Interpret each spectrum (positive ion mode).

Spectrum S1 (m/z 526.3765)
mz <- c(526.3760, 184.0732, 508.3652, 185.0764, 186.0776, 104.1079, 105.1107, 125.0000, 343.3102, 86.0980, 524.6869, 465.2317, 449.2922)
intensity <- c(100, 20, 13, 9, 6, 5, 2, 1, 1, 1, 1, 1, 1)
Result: Losses from the precursor: H2O to 508.3652. Small ions: 104.1079 C5H14NO+. No confident formula. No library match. Eluted at 2.5 min.

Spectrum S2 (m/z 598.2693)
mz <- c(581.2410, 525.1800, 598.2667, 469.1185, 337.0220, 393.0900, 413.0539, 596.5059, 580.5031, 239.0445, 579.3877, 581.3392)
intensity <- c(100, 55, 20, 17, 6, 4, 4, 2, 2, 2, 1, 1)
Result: Losses from the precursor: NH3 to 581.2410. Candidate ion formulas, none certain: C38H36N3O4+ (86% of fragment height). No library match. Eluted at 2.6 min.

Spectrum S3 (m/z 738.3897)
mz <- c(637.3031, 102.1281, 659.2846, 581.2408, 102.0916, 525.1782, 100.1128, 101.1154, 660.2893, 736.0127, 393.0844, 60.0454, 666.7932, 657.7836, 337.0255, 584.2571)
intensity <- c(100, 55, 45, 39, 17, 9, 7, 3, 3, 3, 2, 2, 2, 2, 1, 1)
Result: Small ions: 102.1281 C6H16N+, 100.1128 C6H14N+. No confident formula. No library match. Eluted at 2.7 min.

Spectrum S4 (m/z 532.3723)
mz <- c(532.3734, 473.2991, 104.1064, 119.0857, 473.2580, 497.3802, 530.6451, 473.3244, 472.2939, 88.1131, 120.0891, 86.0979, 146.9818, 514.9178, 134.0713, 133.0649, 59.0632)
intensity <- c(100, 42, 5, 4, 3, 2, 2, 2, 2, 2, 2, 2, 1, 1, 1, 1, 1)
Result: Probably PC O-18:0, C26H56NO6P, as [M+Na]+. Estimated probability 0.71. Eluted at 3.0 min.
Peak formulas, by exact mass: m/z 532.3734 C26H56NNaO6P+ (precursor) | m/z 473.2991 C23H47NaO6P+ | m/z 119.0857 C9H11+ | m/z 104.1064 C5H14NO+

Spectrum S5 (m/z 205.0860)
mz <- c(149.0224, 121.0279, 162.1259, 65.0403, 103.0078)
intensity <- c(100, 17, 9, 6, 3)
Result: Ion C12H13O3+, likely [M+H]+ of C12H12O3; structure open. Estimated probability 0.77. Eluted at 3.0 min.
Peak formulas, by exact mass: m/z 149.0224 C8H5O3+ | m/z 121.0279 C7H5O2+
Chance of each structure for C12H14O4 [M+H-H2O]+: Diethyl phthalate, CCOC(=O)c1ccccc1C(=O)OCC: 0.11 | Monobutyl phthalate, CCCCOC(=O)c1ccccc1C(=O)O: 0.03 | none of these: 0.86

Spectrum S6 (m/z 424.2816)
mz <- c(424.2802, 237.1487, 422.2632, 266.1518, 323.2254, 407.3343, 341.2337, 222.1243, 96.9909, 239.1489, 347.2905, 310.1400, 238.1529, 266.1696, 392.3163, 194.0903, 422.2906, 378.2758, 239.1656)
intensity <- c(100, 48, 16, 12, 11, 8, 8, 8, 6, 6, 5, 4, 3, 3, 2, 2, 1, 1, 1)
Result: Candidate ion formulas, none certain: C22H38N3O5+ (80% of fragment height). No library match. Eluted at 3.0 min.

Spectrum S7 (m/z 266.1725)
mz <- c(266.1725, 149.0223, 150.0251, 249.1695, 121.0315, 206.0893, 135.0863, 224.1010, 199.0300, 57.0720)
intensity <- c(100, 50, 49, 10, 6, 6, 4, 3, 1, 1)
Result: Ion formula C13H25NNaO3+; adduct and structure open. Another ion of the same compound would help confirm this. Eluted at 3.1 min.

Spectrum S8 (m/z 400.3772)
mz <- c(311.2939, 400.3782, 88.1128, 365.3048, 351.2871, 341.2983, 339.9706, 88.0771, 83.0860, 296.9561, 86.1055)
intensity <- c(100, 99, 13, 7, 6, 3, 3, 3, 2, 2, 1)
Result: Ion formula probably C24H50NO3+. Estimated probability 0.72. Eluted at 3.1 min.
Peak formulas, by exact mass: m/z 400.3782 C24H50NO3+ (precursor) | m/z 311.2939 C20H39O2+ | m/z 88.1128 C5H14N+
Chance of each structure for C24H50NO3 [M]+: 2-hydroxyethyl-dimethyl-(2-octadecanoyloxyethyl)azanium, CCCCCCCCCCCCCCCCCC(=O)OCC[N+](C)(C)CCO: 0.14 | none of these: 0.86

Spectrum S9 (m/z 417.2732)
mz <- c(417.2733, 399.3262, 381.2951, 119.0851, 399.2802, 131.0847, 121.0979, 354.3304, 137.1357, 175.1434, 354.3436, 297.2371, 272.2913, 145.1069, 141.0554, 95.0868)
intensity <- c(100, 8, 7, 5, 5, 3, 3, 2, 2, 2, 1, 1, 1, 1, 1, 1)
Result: Losses from the precursor: HCl to 381.2951. Small ions: 141.0554 C7H9O3+, 131.0847 C10H11+, 119.0851 C9H11+. No confident formula. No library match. Eluted at 3.1 min.

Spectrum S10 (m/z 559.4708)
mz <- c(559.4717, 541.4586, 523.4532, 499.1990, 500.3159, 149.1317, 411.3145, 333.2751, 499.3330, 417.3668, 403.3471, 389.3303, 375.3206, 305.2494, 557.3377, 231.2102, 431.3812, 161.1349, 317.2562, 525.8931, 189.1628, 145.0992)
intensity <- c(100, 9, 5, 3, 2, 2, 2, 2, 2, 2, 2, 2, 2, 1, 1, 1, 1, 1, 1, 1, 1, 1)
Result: Ion formula probably C36H63O4+. Eluted at 3.1 min.

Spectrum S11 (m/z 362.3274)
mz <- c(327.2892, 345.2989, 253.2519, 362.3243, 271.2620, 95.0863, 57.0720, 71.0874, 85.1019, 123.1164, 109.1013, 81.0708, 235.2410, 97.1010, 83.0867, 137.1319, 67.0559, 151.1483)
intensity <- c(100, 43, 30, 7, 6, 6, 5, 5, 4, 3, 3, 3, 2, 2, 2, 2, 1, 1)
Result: Probably MG 17:0, C20H40O4, as [M+NH4]+. Estimated probability 0.83. Eluted at 3.2 min.
Peak formulas, by exact mass: m/z 362.3243 C20H44NO4+ (precursor) | m/z 345.2989 C20H41O4+ | m/z 327.2892 C20H39O3+ | m/z 271.2620 C17H35O2+ | m/z 253.2519 C17H33O+ | m/z 95.0863 C7H11+

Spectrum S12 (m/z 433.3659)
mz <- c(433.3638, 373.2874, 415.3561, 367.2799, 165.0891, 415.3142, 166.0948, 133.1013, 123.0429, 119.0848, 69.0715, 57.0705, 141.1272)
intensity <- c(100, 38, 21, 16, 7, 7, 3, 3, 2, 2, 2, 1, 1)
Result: Losses from the precursor: H2O to 415.3561. Small ions: 133.1013 C10H13+, 119.0848 C9H11+. No confident formula. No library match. Eluted at 3.2 min.

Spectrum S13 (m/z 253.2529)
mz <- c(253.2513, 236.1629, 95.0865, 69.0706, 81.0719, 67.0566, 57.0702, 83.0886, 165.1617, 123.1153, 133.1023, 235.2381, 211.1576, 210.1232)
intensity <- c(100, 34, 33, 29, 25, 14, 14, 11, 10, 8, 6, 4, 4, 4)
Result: Ion formula probably C17H33O+. Eluted at 3.2 min.

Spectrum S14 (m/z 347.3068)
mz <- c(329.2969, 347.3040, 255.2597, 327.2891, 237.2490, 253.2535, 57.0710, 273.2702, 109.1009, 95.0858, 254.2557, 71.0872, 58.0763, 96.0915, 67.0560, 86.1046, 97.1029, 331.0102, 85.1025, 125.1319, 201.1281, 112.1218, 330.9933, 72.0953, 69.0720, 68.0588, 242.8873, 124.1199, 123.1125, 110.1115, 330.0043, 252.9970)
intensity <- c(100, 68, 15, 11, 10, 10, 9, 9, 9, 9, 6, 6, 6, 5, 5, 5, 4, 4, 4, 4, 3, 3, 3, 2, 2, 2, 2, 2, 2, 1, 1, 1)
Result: Losses from the precursor: H2O to 329.2969. Candidate ion formulas, none certain: C22H39N2O+ (36% of fragment height); C20H44O2P+ (41% of fragment height). The first would be C22H38N2O as [M+H]+. If C22H39N2O+: assigned ions: 329.2969 C22H37N2+, 253.2535 C17H33O+, 109.1009 C8H13+, 95.0858 C7H11+. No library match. Eluted at 3.2 min.

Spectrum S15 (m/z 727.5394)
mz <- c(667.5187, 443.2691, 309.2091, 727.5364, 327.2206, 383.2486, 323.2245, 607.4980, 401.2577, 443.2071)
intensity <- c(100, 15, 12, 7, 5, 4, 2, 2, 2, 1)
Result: Losses from the precursor: C2H4O2 to 667.5187. Candidate ion formulas, none certain: C40H76N2O7P+ (100% of fragment height). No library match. Eluted at 3.2 min.

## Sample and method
Organism or sample type: Homo sapiens
Preparation in this study: Serum lipid extraction.
Material: serum
Method: LC-QTOF positive mode
Clinical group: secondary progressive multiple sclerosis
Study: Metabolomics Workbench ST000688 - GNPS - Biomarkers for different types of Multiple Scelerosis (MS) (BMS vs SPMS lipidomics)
